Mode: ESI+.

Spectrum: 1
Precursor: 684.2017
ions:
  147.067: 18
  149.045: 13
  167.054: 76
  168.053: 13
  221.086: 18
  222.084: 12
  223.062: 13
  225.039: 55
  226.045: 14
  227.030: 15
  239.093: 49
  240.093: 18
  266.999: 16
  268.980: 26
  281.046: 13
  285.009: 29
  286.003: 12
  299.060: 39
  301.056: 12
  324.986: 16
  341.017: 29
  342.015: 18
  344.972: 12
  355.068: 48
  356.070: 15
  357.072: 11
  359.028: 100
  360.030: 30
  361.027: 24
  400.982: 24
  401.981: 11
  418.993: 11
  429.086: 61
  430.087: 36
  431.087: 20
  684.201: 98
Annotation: Reads as siloxane background ion. Observed at 12.1 min.

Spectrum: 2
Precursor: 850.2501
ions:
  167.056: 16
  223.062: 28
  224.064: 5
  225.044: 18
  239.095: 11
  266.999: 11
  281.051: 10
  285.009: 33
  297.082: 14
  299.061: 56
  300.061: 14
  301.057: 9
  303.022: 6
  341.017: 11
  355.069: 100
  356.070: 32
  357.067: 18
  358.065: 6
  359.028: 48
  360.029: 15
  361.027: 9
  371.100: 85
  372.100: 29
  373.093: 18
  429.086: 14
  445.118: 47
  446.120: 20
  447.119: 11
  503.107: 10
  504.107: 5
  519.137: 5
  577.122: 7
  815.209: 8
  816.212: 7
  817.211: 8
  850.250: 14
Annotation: Reads as siloxane background ion. Observed at 10.9 min.

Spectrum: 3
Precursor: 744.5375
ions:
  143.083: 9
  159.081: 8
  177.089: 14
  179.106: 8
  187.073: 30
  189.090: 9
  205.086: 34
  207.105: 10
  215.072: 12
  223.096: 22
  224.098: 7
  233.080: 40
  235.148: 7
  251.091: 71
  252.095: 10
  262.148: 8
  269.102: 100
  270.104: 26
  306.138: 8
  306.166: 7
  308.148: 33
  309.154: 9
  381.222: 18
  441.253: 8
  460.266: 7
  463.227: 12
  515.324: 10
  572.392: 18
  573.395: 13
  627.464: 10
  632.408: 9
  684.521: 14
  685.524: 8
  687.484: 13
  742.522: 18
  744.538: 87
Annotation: Tentative formulas, best first: C42H75NNaO8+ (score 0.14, explains 96%). Observed at 10.9 min.

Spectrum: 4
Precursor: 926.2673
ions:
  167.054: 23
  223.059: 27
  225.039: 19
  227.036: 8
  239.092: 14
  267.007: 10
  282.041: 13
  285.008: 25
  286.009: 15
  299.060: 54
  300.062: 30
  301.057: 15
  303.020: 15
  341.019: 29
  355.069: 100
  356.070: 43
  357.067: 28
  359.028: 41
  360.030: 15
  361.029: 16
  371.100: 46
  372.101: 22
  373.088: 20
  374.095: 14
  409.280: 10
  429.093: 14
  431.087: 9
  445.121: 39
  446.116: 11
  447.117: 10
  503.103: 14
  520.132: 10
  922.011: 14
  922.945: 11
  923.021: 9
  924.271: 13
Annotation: Reads as siloxane background ion. Observed at 11.5 min.

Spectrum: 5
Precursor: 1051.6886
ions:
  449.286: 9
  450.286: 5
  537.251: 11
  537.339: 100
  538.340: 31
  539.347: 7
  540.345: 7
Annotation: Ion formula C56H100NaO16+; adduct and structure open. Much of the strong signal is not assigned to this ion. Observed at 9.9 min.

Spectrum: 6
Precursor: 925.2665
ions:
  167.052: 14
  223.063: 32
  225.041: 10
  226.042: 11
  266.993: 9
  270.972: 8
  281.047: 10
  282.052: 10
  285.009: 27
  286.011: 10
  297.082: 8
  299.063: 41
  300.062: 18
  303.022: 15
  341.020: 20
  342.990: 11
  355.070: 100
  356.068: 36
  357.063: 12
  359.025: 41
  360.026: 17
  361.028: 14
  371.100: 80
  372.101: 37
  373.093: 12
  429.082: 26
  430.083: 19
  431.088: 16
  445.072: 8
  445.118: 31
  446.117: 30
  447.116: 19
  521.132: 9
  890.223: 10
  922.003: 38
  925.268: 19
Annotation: Reads as siloxane background ion. Observed at 11.4 min.

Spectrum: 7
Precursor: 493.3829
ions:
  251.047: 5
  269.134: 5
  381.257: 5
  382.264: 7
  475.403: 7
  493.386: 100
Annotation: Ion formula probably C28H54NaO5+. A better scan would help confirm this. Observed at 10.9 min.

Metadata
MS platform: maXis 4G
Run type: blank
Method: maXis 4G, LC-MS/MS
Title: SIO coral
MassIVE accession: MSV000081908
